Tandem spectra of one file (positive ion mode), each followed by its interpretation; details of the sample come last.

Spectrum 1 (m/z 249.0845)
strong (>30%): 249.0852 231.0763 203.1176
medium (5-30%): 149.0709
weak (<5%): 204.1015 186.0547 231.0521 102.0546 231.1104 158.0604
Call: Ion formula C10H14N2NaO4+; adduct and structure open. Another ion of the same compound would help confirm this. Elutes at 7.4 min.

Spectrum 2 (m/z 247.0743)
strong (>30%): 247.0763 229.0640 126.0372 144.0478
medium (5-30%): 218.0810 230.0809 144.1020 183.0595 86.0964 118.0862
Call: Ranked ion formulas (unconfirmed): C9H15N2O4S+ (score 0.83, explains 72%). If right, neutral C9H14N2O4S, [M+H]+. Under C9H15N2O4S+: fragments: 229.0640 C9H13N2O3S+, 183.0595 C8H11N2OS+, 144.1020 C7H14NO2+, 144.0478 C6H10NOS+, 126.0372 C6H8NS+, 118.0862 C5H12NO2+, 86.0964 C5H12N+. Mass differences fit H2O to 229.0640, CH2O2 + H2O to 183.0595. Elutes at 7.3 min.

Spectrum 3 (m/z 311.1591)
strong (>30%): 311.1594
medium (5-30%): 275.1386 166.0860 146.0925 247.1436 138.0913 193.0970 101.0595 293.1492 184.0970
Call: Tentative composition C15H23N2O5+. Elutes at 7.3 min.
Peak assignments: m/z 311.1594 C15H23N2O5+ precursor; m/z 293.1492 C15H21N2O4+ (H2O lost); m/z 275.1386 C15H19N2O3+ (2 H2O lost); m/z 247.1436 C14H19N2O2+ (CH2O2 + H2O lost); m/z 193.0970 C10H13N2O2+; m/z 184.0970 C9H14NO3+; m/z 166.0860 C9H12NO2+; m/z 138.0913 C8H12NO+; m/z 101.0595 C5H9O2+

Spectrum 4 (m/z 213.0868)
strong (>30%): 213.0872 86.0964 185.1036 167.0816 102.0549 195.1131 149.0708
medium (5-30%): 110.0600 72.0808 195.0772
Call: C9H13N2O4+; most likely C9H12N2O4 as [M+H]+. No structure assigned. Elutes at 7.5 min.
Peak assignments: m/z 213.0872 C9H13N2O4+ precursor; m/z 195.0772 C9H11N2O3+ (H2O lost); m/z 167.0816 C8H11N2O2+ (CH2O2 lost); m/z 149.0708 C8H9N2O+ (CH2O2 + H2O lost); m/z 110.0600 C6H8NO+; m/z 102.0549 C4H8NO2+; m/z 72.0808 C4H10N+

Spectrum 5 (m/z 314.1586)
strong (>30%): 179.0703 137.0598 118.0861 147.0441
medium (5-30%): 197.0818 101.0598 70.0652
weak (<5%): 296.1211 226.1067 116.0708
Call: Tentative composition C15H24NO6+. Elutes at 7.4 min.
Peak assignments: m/z 226.1067 C11H16NO4+ (C4H8O2 lost); m/z 179.0703 C10H11O3+; m/z 147.0441 C9H7O2+; m/z 137.0598 C8H9O2+; m/z 118.0861 C5H12NO2+; m/z 101.0598 C5H9O2+; m/z 70.0652 C4H8N+

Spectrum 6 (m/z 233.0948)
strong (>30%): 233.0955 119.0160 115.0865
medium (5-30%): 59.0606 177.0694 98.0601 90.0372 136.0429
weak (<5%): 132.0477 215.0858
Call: Tentative composition C9H17N2O3S+. Elutes at 7.2 min.
Peak assignments: m/z 233.0955 C9H17N2O3S+ precursor; m/z 215.0858 C9H15N2O2S+ (H2O lost); m/z 177.0694 C6H13N2O2S+ (C3H4O lost); m/z 136.0429 C4H10NO2S+ (C5H7NO lost); m/z 132.0477 C5H10NOS+; m/z 119.0160 C4H7O2S+; m/z 115.0865 C5H11N2O+; m/z 98.0601 C5H8NO+; m/z 90.0372 C3H8NS+; m/z 59.0606 C2H7N2+

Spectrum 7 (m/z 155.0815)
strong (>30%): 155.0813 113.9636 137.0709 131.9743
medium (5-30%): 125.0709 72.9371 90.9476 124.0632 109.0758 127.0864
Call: C7H11N2O2+; most likely C7H10N2O2 as [M+H]+. No structure assigned. Elutes at 7.1 min.

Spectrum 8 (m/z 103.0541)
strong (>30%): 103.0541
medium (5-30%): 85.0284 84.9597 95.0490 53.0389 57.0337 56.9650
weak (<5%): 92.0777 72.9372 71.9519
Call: Ion formula C8H7+; adduct and structure open. This scan alone may not settle the call. Elutes at 7.5 min.

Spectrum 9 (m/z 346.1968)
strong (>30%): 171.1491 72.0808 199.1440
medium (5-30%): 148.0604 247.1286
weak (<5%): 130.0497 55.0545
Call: [M+H]+ of C15H27N3O6; a weak lead is Val-Val-Glu, CC(C)C(N)C(=O)NC(C(=O)NC(CCC(=O)O)C(=O)O)C(C)C or something close to it. Likely class: Polypeptides. Elutes at 7.1 min.
Peak assignments: m/z 247.1286 C10H19N2O5+ (C5H9NO lost); m/z 199.1440 C10H19N2O2+; m/z 171.1491 C9H19N2O+; m/z 148.0604 C5H10NO4+; m/z 72.0808 C4H10N+
Chance of each structure for C15H27N3O6 [M+H]+: Val-Val-Glu, CC(C)C(N)C(=O)NC(C(=O)NC(CCC(=O)O)C(=O)O)C(C)C, p=0.65; none of these, p=0.35

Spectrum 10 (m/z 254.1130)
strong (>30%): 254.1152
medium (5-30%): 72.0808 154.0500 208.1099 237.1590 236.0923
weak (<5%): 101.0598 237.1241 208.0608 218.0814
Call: By mass alone: 154.0500 C7H8NO3+, 101.0598 C5H9O2+, 72.0808 C4H10N+. Elutes at 7.2 min.

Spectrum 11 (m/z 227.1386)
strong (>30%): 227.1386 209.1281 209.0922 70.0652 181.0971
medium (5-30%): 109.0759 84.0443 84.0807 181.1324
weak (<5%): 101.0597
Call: C11H19N2O3+; most likely C11H18N2O3 as [M+H]+. No structure assigned. Elutes at 7.4 min.
Peak assignments: m/z 227.1386 C11H19N2O3+ precursor; m/z 209.1281 C11H17N2O2+ (H2O lost); m/z 181.0971 C9H13N2O2+ (C2H6O lost); m/z 109.0759 C6H9N2+; m/z 101.0597 C5H9O2+; m/z 84.0807 C5H10N+; m/z 84.0443 C4H6NO+; m/z 70.0652 C4H8N+

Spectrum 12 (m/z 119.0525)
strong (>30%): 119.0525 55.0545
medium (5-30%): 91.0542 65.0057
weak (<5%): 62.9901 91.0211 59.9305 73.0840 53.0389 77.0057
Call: C5H11OS+; most likely C5H10OS as [M+H]+. No structure assigned. Elutes at 7.2 min.
Peak assignments: m/z 119.0525 C5H11OS+ precursor; m/z 91.0211 C3H7OS+ (C2H4 lost); m/z 65.0057 CH5OS+ (C4H6 lost); m/z 62.9901 CH3OS+ (C4H8 lost); m/z 55.0545 C4H7+ (CH4OS lost)

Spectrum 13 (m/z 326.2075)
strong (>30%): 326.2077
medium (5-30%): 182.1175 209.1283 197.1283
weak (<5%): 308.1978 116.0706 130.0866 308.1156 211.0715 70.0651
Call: Tentative composition C16H28N3O4+. This spectrum alone may not be enough to confirm it. Elutes at 7.6 min.
Peak assignments: m/z 326.2077 C16H28N3O4+ precursor; m/z 308.1978 C16H26N3O3+ (H2O lost); m/z 211.0715 C9H11N2O4+; m/z 209.1283 C11H17N2O2+; m/z 197.1283 C10H17N2O2+; m/z 182.1175 C10H16NO2+; m/z 130.0866 C6H12NO2+; m/z 116.0706 C5H10NO2+; m/z 70.0651 C4H8N+

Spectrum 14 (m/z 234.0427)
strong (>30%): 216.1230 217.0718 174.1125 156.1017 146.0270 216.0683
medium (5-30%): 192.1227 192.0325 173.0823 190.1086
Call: Tentative composition C8H12NO5S+. This scan alone may not settle the call. Elutes at 7.6 min.

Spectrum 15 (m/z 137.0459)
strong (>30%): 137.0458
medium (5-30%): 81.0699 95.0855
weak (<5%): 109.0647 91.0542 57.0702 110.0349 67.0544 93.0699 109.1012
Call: C5H5N4O+; most likely C5H4N4O as [M+H]+. No structure assigned. Elutes at 7.2 min.

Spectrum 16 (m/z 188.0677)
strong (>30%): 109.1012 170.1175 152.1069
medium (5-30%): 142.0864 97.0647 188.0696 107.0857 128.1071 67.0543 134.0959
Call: Tentative composition C9H11NNaO2+. Another ion of the same compound would help confirm this. Some main peaks are unassigned, so the spectrum may be mixed. Elutes at 7.4 min.

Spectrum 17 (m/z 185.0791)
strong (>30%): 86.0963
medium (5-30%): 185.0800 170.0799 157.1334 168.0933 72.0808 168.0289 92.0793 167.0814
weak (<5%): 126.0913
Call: Not annotated. Elutes at 7.5 min.

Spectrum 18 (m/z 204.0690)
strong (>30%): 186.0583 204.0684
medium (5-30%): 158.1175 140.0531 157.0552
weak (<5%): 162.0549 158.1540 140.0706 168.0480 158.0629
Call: Tentative composition C8H14NO3S+. Another ion of the same compound would help confirm this. Elutes at 7.3 min.
Peak assignments: m/z 204.0684 C8H14NO3S+ precursor; m/z 186.0583 C8H12NO2S+ (H2O lost); m/z 140.0531 C7H10NS+ (CH2O2 + H2O lost)

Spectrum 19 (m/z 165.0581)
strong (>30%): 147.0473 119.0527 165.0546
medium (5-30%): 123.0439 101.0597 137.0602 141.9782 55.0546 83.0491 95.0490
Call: Tentative composition C6H13O3S+. Elutes at 7.3 min.
Peak assignments: m/z 147.0473 C6H11O2S+ (H2O lost); m/z 119.0527 C5H11OS+ (CH2O2 lost); m/z 101.0597 C5H9O2+ (CH4OS lost); m/z 95.0490 C6H7O+ (H6O2S lost); m/z 83.0491 C5H7O+ (CH6O2S lost); m/z 55.0546 C4H7+

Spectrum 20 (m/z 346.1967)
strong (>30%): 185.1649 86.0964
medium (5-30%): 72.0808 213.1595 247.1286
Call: C15H28N3O6+; most likely C15H27N3O6 as [M+H]+. No structure assigned. Elutes at 7.6 min.
Peak assignments: m/z 247.1286 C10H19N2O5+ (C5H9NO lost); m/z 213.1595 C11H21N2O2+; m/z 185.1649 C10H21N2O+; m/z 86.0964 C5H12N+; m/z 72.0808 C4H10N+
Chance of each structure for C15H27N3O6 [M+H]+: Leu-Val-Asp, CC(C)CC(N)C(=O)NC(C(=O)NC(CC(=O)O)C(=O)O)C(C)C, p=0.30; Ile-Val-Asp, CCC(C)C(N)C(=O)NC(C(=O)NC(CC(=O)O)C(=O)O)C(C)C, p=0.10; none of these, p=0.60

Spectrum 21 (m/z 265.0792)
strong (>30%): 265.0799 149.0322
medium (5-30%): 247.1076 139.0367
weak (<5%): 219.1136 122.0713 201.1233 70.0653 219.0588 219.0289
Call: Likely Thymidine, Cc1cn(C2CC(O)C(CO)O2)c(=O)[nH]c1=O (C10H14N2O5, [M+Na]+). Elutes at 7.3 min.
Peak assignments: m/z 265.0799 C10H14N2NaO5+ precursor; m/z 149.0322 C5H6N2NaO2+; m/z 139.0367 C5H8NaO3+
Chance of each structure for C10H14N2O5 [M+Na]+: Thymidine, Cc1cn(C2CC(O)C(CO)O2)c(=O)[nH]c1=O, p=0.74; none of these, p=0.26

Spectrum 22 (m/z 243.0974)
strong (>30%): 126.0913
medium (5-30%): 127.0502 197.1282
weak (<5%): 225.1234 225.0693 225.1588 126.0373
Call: Tentative composition C10H15N2O5+. Elutes at 7.3 min.
Peak assignments: m/z 127.0502 C5H7N2O2+; m/z 126.0913 C7H12NO+

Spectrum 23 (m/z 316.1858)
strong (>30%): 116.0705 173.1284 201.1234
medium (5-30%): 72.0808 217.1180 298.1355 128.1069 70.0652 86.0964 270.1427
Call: [M+H]+ of C14H25N3O5; a weak lead is Thr-Val-Pro, CC(C)C(NC(=O)C(N)C(C)O)C(=O)N1CCCC1C(=O)O or something close to it. Elutes at 7.4 min.
Peak assignments: m/z 217.1180 C9H17N2O4+ (C5H9NO lost); m/z 201.1234 C9H17N2O3+; m/z 173.1284 C8H17N2O2+; m/z 128.1069 C7H14NO+; m/z 116.0705 C5H10NO2+; m/z 86.0964 C5H12N+; m/z 72.0808 C4H10N+; m/z 70.0652 C4H8N+
Chance of each structure for C14H25N3O5 [M+H]+: Thr-Val-Pro, CC(C)C(NC(=O)C(N)C(C)O)C(=O)N1CCCC1C(=O)O, p=0.24; Val-Thr-Pro, CC(C)C(N)C(=O)NC(C(=O)N1CCCC1C(=O)O)C(C)O, p=0.09; none of these, p=0.67

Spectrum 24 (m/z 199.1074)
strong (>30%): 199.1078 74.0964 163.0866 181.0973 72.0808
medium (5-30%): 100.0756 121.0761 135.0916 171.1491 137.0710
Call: [M+H]+ of C9H14N2O3; best candidate, uncertain: 2-Methyl-3-(2',3',4'-trihydroxybutyl)pyrazine, Cc1nccnc1CC(O)C(O)CO. Elutes at 7.3 min.
Peak assignments: m/z 199.1078 C9H15N2O3+ precursor; m/z 181.0973 C9H13N2O2+ (H2O lost); m/z 163.0866 C9H11N2O+ (2 H2O lost); m/z 137.0710 C7H9N2O+ (C2H6O2 lost); m/z 135.0916 C8H11N2+ (CH2O2 + H2O lost); m/z 121.0761 C7H9N2+ (C2H6O3 lost); m/z 100.0756 C5H10NO+ (C4H5NO2 lost); m/z 74.0964 C4H12N+; m/z 72.0808 C4H10N+
Chance of each structure for C9H14N2O3 [M+H]+: 2-Methyl-3-(2',3',4'-trihydroxybutyl)pyrazine, Cc1nccnc1CC(O)C(O)CO, p=0.54; 4-(6-methylpyrazin-2-yl)butane-1,2,3-triol, Cc1cncc(CC(O)C(O)CO)n1, p=0.09; none of these, p=0.37

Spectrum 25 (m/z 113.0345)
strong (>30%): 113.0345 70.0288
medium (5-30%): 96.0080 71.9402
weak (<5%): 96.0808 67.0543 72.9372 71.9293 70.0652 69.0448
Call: [M+H]+ of C4H4N2O2; best candidate, uncertain: Uracil, O=c1cc[nH]c(=O)[nH]1. Elutes at 7.2 min.
Peak assignments: m/z 113.0345 C4H5N2O2+ precursor; m/z 96.0080 C4H2NO2+ (NH3 lost); m/z 70.0288 C3H4NO+ (HNCO lost); m/z 69.0448 C3H5N2+ (CO2 lost)
Chance of each structure for C4H4N2O2 [M+H]+: Uracil, O=c1cc[nH]c(=O)[nH]1, p=0.63; none of these, p=0.37

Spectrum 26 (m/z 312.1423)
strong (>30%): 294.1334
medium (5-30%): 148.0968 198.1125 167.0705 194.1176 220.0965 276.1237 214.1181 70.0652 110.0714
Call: By mass alone: 148.0968 C6H14NO3+, 110.0714 C5H8N3+, 70.0652 C4H8N+. Elutes at 7.1 min.

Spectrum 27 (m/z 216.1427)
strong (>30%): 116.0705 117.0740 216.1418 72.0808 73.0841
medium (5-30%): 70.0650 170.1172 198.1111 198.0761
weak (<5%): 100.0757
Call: [M+H]+ of C10H18N2O3; probably Valylproline, CC(C)C(N)C(=O)N1CCCC1C(=O)O or a near isomer. What was isolated is the M+1 isotope of that ion. Elutes at 7.2 min.

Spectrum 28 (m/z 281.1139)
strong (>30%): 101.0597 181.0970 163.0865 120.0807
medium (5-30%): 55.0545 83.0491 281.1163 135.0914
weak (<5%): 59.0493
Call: Ranked ion formulas (unconfirmed): C13H17N2O5+ (score 0.26, explains 100%). By mass alone: 135.0914 C8H11N2+, 120.0807 C8H10N+, 101.0597 C5H9O2+, 83.0491 C5H7O+, 55.0545 C4H7+. Commonly read as 120.0807 (phenylalanine immonium), though other structures fit. Elutes at 7.3 min.

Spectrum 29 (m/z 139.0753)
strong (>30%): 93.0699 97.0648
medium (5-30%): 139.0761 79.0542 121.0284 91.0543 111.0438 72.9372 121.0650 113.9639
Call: C8H11O2+; most likely C8H10O2 as [M+H]+. No structure assigned. Elutes at 7.4 min.
Peak assignments: m/z 139.0761 C8H11O2+ precursor; m/z 121.0650 C8H9O+ (H2O lost); m/z 111.0438 C6H7O2+ (C2H4 lost); m/z 97.0648 C6H9O+ (C2H2O lost); m/z 93.0699 C7H9+ (CH2O2 lost); m/z 91.0543 C7H7+ (CH4O2 lost); m/z 79.0542 C6H7+ (C2H4O2 lost)

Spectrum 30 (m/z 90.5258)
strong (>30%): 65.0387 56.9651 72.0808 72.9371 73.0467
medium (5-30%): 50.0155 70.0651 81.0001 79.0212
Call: No confident match or formula. Elutes at 7.4 min.

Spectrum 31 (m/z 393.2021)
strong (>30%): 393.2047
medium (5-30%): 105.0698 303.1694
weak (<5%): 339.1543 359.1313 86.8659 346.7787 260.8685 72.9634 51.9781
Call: Ranked ion formulas (unconfirmed): C20H29N2O6+ (score 0.08, explains 56%). By mass alone: 105.0698 C8H9+. Elutes at 7.6 min.

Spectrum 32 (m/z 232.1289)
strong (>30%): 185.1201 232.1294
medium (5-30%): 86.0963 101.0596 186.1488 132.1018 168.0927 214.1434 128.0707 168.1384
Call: Tentative composition C9H18N3O4+. Another ion of the same compound would help confirm this. Some main peaks are unassigned, so the spectrum may be mixed. Elutes at 7.5 min.

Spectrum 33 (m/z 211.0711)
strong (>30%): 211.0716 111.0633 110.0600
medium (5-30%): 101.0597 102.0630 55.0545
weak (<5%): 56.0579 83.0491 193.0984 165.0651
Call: Tentative composition C9H11N2O4+. Elutes at 7.2 min.
Peak assignments: m/z 211.0716 C9H11N2O4+ precursor; m/z 165.0651 C8H9N2O2+ (CH2O2 lost); m/z 110.0600 C6H8NO+; m/z 101.0597 C5H9O2+; m/z 83.0491 C5H7O+; m/z 55.0545 C4H7+

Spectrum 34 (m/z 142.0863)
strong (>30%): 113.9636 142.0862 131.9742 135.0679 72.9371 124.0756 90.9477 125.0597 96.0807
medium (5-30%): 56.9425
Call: Ion formula C7H12NO2+; adduct and structure open. Some main peaks are unassigned, so the spectrum may be mixed. Elutes at 7.5 min.

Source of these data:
Organism or sample type: Homo sapiens
Run details: extract: wet; method: LC-MS/MS positive, data-dependent MS2 setting IE1; treatment: vegan diet; material: stool
Title: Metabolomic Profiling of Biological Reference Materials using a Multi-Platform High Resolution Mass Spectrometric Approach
